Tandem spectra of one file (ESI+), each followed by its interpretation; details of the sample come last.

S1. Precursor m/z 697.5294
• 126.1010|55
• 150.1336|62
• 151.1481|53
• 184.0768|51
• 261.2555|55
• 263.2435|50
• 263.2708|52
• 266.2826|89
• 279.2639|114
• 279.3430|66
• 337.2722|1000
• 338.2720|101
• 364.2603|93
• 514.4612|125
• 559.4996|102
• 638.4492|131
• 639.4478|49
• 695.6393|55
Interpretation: Tentatively the lipid SM 32:1;O2 (C37H75N2O6P, [M+Na]+). This scan alone may not settle the call. Retention time: 614 s.
Annotated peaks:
- 151.1481 = C11H19+
- 263.2435 = C15H32N2Na+
- 266.2826 = C18H36N+
- 279.2639 = C17H36NaO+
- 638.4492 = C34H66NNaO6P+ (C3H9N lost)
- 639.4478 = C33H65N2NaO6P+ (C4H10 lost)

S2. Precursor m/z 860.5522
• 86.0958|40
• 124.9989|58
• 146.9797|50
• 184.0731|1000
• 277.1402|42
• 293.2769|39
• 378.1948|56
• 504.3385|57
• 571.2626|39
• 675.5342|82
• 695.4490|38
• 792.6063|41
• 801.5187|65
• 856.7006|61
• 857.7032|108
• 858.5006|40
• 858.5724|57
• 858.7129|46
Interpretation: Best ion formula, uncertain: C47H84KNO8P+. Retention time: 614 s.
Annotated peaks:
- 277.1402 = C16H21O4+
- 801.5187 = C45H79KO7P+ (C2H5NO lost)

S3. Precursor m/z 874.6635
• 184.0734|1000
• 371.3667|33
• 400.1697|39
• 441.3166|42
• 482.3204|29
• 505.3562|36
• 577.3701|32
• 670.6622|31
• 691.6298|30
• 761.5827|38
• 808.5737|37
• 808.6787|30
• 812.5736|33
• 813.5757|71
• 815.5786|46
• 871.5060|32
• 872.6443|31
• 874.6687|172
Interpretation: Likely the lipid PC O-44:7 (C52H92NO7P, [M+H]+). This scan alone may not settle the call. Retention time: 630 s.

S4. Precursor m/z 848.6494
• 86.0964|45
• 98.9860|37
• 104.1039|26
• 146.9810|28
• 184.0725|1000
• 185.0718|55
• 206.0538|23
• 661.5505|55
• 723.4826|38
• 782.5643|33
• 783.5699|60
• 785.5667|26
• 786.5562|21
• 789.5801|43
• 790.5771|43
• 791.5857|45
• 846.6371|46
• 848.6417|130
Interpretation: Ion C50H91NO7P+, likely [M+H]+ of C50H90NO7P; structure open. Retention time: 612 s.
Annotated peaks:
- 86.0964 = C5H12N+
- 661.5505 = C38H78O6P+ (C12H13NO lost)
- 789.5801 = C47H82O7P+ (C3H9N lost)
- 790.5771 = C46H81NO7P+ (C4H10 lost)
- 791.5857 = C47H84O7P+ (C3H7N lost)

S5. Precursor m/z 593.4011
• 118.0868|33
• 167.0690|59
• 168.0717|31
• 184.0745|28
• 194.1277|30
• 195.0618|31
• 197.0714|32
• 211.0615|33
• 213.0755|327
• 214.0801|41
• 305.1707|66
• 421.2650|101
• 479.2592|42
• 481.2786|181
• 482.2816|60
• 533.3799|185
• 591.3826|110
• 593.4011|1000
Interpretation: Best ion formula, uncertain: C32H58NaO8+. Retention time: 608 s.
Annotated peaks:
- 195.0618 = C8H12NaO4+
- 211.0615 = C10H11O5+
- 213.0755 = C10H13O5+
- 305.1707 = C16H26NaO4+
- 479.2592 = C24H40NaO8+ (C8H18 lost)
- 481.2786 = C24H42NaO8+ (C8H16 lost)
- 533.3799 = C30H54NaO6+ (C2H4O2 lost)
- 593.4011 = C32H58NaO8+ (precursor)
Possible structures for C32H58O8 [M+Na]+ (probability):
- tris(2-ethylhexyl) 2-acetyloxypropane-1,2,3-tricarboxylate, CCCCC(CC)COC(=O)CC(CC(=O)OCC(CC)CCCC)(OC(C)=O)C(=O)OCC(CC)CCCC (48%)
- none of these (52%)

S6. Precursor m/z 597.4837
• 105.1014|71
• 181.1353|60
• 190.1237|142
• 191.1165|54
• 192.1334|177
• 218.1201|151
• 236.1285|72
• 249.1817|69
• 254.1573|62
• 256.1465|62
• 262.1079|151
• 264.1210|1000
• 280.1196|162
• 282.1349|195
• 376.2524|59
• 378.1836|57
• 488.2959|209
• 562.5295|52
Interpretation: Best ion formula, uncertain: C34H65N2O6+. This ion alone may not settle the call. Retention time: 619 s.
Annotated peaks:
- 105.1014 = C4H13N2O+
- 190.1237 = C12H16NO+
- 191.1165 = C11H15N2O+
- 236.1285 = C13H18NO3+
- 249.1817 = C11H25N2O4+
- 254.1573 = C10H24NO6+
- 262.1079 = C14H16NO4+
- 264.1210 = C14H18NO4+

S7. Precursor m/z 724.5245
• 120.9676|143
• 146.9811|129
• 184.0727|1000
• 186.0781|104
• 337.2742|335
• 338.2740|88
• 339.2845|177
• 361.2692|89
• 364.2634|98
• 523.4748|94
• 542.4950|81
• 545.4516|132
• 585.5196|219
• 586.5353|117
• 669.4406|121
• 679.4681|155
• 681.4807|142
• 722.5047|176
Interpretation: Best ion formula, uncertain: C41H75NO7P+. Retention time: 625 s.
Annotated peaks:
- 120.9676 = C2H2O4P+
- 337.2742 = C21H37O3+
- 542.4950 = C36H64NO2+ (C5H11O5P lost)
- 679.4681 = C39H68O7P+ (C2H7N lost)
- 681.4807 = C39H70O7P+ (C2H5N lost)

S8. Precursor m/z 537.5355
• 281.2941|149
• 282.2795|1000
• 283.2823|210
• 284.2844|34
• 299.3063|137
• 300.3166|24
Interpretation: [M+H]+ of C34H68N2O2; a weak lead is N-[2-(hexadecanoylamino)ethyl]hexadecanamide, CCCCCCCCCCCCCCCC(=O)NCCNC(=O)CCCCCCCCCCCCCCC or something close to it. Class: Fatty Acyls. Retention time: 606 s.
Annotated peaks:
- 281.2941 = C18H37N2+
- 282.2795 = C18H36NO+
- 299.3063 = C18H39N2O+
Possible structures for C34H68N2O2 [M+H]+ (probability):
- N-[2-(hexadecanoylamino)ethyl]hexadecanamide, CCCCCCCCCCCCCCCC(=O)NCCNC(=O)CCCCCCCCCCCCCCC (68%)
- none of these (32%)

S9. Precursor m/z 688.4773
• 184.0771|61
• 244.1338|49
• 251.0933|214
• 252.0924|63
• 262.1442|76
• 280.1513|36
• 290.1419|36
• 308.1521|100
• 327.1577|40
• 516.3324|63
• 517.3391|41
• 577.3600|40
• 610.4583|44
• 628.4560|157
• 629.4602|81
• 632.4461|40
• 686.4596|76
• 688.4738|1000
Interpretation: Best ion formula, uncertain: C40H66NO8+. Retention time: 617 s.
Annotated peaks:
- 244.1338 = C15H18NO2+
- 262.1442 = C15H20NO3+
- 327.1577 = C20H23O4+
- 516.3324 = C30H46NO6+ (C10H20O2 lost)
- 628.4560 = C38H62NO6+ (C2H4O2 lost)
- 632.4461 = C37H62NO7+ (C3H4O lost)
- 688.4738 = C40H66NO8+ (precursor)

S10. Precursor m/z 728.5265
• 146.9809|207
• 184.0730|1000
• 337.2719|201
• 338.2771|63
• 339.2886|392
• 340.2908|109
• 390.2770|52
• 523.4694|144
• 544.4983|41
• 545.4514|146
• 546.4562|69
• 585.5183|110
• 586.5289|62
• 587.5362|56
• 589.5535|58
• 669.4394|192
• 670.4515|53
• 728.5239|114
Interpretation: Ion C40H75NO8P+, likely [M+H]+ of C40H74NO8P; structure open. Class: Glycerophospholipids. Retention time: 623 s.
Annotated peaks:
- 337.2719 = C21H37O3+
- 339.2886 = C21H39O3+
- 523.4694 = C33H63O4+
- 587.5362 = C39H71O3+ (CH4NO5P lost)
- 589.5535 = C39H73O3+ (CH2NO5P lost)
- 728.5239 = C40H75NO8P+ (precursor)

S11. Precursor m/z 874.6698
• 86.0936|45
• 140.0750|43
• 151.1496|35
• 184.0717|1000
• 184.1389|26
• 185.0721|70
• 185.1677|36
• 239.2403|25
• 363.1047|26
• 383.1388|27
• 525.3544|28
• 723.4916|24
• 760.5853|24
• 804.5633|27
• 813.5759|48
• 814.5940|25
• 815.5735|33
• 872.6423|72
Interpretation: Tentatively the lipid PC O-44:7 (C52H92NO7P, [M+H]+). This scan alone may not settle the call. Retention time: 597 s.

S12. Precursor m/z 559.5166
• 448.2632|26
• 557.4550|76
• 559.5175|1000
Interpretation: Ion formula C34H68N2NaO2+; adduct and structure open. This ion alone may not settle the call. Retention time: 605 s.

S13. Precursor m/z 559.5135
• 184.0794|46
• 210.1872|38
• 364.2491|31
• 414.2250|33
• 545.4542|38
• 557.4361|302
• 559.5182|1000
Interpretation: Best ion formula, uncertain: C34H68N2NaO2+. This ion alone may not settle the call. Retention time: 604 s.

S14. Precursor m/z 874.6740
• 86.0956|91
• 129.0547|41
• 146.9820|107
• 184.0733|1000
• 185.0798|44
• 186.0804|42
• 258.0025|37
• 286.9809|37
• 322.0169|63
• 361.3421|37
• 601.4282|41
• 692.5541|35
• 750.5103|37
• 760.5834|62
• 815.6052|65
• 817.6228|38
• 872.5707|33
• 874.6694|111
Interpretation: Ion C52H93NO7P+, likely [M+H]+ of C52H92NO7P; structure open. This scan alone may not settle the call. Retention time: 626 s.
Annotated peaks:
- 86.0956 = C5H12N+
- 129.0547 = C6H9O3+
- 185.0798 = C9H13O4+
- 874.6694 = C52H93NO7P+ (precursor)

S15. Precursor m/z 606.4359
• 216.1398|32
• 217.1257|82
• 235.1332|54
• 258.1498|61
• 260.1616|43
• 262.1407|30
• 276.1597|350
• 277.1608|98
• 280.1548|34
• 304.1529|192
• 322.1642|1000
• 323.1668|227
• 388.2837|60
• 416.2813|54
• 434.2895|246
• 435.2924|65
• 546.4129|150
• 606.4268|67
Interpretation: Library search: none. Ranked ion formulas (unconfirmed): C32H64NO7S+, score 0.32. Losses from the precursor: C2H4O2 to 546.4129. Retention time: 606 s.

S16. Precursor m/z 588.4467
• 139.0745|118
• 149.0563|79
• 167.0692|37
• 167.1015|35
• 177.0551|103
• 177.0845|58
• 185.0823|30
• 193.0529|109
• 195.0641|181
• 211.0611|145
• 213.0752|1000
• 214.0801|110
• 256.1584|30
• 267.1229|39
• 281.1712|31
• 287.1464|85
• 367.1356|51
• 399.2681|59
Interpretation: Ion C32H62NO8+, likely [M+NH4]+ of C32H58O8; structure open. Retention time: 609 s.
Annotated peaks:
- 139.0745 = C8H11O2+
- 177.0551 = C10H9O3+
- 195.0641 = C10H11O4+
- 211.0611 = C10H11O5+
- 213.0752 = C10H13O5+
- 287.1464 = C14H23O6+
Possible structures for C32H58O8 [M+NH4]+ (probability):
- tris(2-ethylhexyl) 2-acetyloxypropane-1,2,3-tricarboxylate, CCCCC(CC)COC(=O)CC(CC(=O)OCC(CC)CCCC)(OC(C)=O)C(=O)OCC(CC)CCCC (27%)
- none of these (73%)

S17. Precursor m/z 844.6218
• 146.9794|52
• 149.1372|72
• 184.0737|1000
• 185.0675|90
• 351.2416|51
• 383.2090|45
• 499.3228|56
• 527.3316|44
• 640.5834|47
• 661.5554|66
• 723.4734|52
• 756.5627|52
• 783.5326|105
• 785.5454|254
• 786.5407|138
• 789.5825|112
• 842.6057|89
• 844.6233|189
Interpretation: Best ion formula, uncertain: C48H88NNaO7P+. Retention time: 617 s.
Annotated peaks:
- 785.5454 = C45H79NaO7P+ (C3H9N lost)
- 786.5407 = C44H78NNaO7P+ (C4H10 lost)
- 789.5825 = C47H82O7P+ (CH6NNa lost)
- 844.6233 = C48H88NNaO7P+ (precursor)

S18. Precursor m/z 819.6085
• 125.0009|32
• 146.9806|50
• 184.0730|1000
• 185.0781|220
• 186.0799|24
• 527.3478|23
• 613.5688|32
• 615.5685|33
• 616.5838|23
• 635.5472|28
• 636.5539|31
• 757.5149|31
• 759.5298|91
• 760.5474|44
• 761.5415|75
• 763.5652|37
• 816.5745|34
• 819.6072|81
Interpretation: Tentatively the lipid SM 42:7;O3 (C47H83N2O7P, [M+H]+). Retention time: 615 s.
Annotated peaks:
- 759.5298 = C45H76O7P+ (C2H8N2 lost)
- 761.5415 = C45H78O7P+ (C2H6N2 lost)
- 819.6072 = C47H84N2O7P+ (precursor)

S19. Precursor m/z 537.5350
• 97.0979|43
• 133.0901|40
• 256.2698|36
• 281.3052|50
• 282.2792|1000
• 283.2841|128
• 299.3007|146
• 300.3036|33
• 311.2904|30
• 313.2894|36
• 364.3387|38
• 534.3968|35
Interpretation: [M+H]+ of C34H68N2O2; a weak lead is N-[2-(hexadecanoylamino)ethyl]hexadecanamide, CCCCCCCCCCCCCCCC(=O)NCCNC(=O)CCCCCCCCCCCCCCC or something close to it. Class: Fatty Acyls. Retention time: 601 s.
Annotated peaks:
- 282.2792 = C18H36NO+
Possible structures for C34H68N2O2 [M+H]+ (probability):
- N-[2-(hexadecanoylamino)ethyl]hexadecanamide, CCCCCCCCCCCCCCCC(=O)NCCNC(=O)CCCCCCCCCCCCCCC (65%)
- none of these (35%)

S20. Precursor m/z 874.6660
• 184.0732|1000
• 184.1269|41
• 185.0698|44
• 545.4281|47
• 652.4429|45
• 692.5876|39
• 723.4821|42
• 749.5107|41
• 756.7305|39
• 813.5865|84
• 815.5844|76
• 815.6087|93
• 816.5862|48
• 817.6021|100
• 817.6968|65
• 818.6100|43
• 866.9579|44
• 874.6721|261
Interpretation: Ion C52H93NO7P+, likely [M+H]+ of C52H92NO7P; structure open. This scan alone may not settle the call. Retention time: 627 s.
Annotated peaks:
- 545.4281 = C31H62O5P+
- 816.5862 = C48H83NO7P+ (C4H10 lost)
- 817.6021 = C49H86O7P+ (C3H7N lost)
- 818.6100 = C48H85NO7P+ (C4H8 lost)
- 874.6721 = C52H93NO7P+ (precursor)

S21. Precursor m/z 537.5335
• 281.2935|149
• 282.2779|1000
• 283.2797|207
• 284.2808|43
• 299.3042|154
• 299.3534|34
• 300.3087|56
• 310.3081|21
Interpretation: [M+H]+ of C34H68N2O2; a weak lead is N-[2-(hexadecanoylamino)ethyl]hexadecanamide, CCCCCCCCCCCCCCCC(=O)NCCNC(=O)CCCCCCCCCCCCCCC or something close to it. Class: Fatty Acyls. Retention time: 605 s.
Annotated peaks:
- 281.2935 = C18H37N2+
- 282.2779 = C18H36NO+
- 299.3042 = C18H39N2O+
Possible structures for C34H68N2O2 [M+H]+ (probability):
- N-[2-(hexadecanoylamino)ethyl]hexadecanamide, CCCCCCCCCCCCCCCC(=O)NCCNC(=O)CCCCCCCCCCCCCCC (67%)
- none of these (33%)

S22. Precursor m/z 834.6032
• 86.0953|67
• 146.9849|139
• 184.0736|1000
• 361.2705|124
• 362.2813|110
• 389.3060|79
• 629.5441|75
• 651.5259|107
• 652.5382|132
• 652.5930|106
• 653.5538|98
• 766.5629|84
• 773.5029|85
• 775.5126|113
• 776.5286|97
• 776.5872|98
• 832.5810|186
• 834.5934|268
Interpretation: Likely the lipid PC 40:6 (C48H84NO8P, [M+H]+). Retention time: 603 s.
Annotated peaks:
- 86.0953 = C5H12N+
- 146.9849 = C4H4O4P+
- 361.2705 = C23H37O3+
- 389.3060 = C25H41O3+
- 653.5538 = C43H73O4+ (C5H12NO4P lost)
- 776.5872 = C46H83NO6P+ (C2H2O2 lost)
- 834.5934 = C48H85NO8P+ (precursor)

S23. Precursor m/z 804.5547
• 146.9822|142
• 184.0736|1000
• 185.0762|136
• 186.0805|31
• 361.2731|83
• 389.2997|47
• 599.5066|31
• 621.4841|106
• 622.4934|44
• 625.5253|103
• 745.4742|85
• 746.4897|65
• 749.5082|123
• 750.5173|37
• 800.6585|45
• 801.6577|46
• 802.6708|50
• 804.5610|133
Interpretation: Likely the lipid PC 38:7 (C46H78NO8P, [M+H]+). Retention time: 601 s.
Annotated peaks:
- 361.2731 = C23H37O3+
- 745.4742 = C43H70O8P+ (C3H9N lost)
- 749.5082 = C43H74O8P+ (C3H5N lost)
- 804.5610 = C46H79NO8P+ (precursor)

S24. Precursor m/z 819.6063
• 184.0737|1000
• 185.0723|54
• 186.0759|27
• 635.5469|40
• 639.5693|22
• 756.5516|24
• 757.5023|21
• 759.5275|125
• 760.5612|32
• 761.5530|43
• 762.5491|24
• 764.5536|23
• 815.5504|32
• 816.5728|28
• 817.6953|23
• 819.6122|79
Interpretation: Likely the lipid PC O-40:7 (C48H84NO7P, [M+H]+). The selected precursor is its M+1 isotope peak. Retention time: 624 s.

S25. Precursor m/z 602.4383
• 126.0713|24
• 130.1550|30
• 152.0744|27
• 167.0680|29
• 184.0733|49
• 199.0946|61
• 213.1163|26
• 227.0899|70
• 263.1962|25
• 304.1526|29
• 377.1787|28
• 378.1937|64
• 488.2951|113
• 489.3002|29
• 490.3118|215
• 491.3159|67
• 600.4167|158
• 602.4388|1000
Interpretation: Best ion formula, uncertain: C34H61NNaO6+. Retention time: 620 s.
Annotated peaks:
- 167.0680 = C7H12NaO3+
- 263.1962 = C15H28NaO2+
- 488.2951 = C26H43NNaO6+ (C8H18 lost)
- 490.3118 = C26H45NNaO6+ (C8H16 lost)
- 602.4388 = C34H61NNaO6+ (precursor)

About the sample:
Sample origin: Homo sapiens
Acquired on: maXis
Sample metadata: clinical group: cystic fibrosis; method: Bruker maXis Impact II, C18 reversed-phase LC-MS/MS; extract: ethyl acetate and methanol; material: sputum
Project: Longitudinal CF Sputum Samples
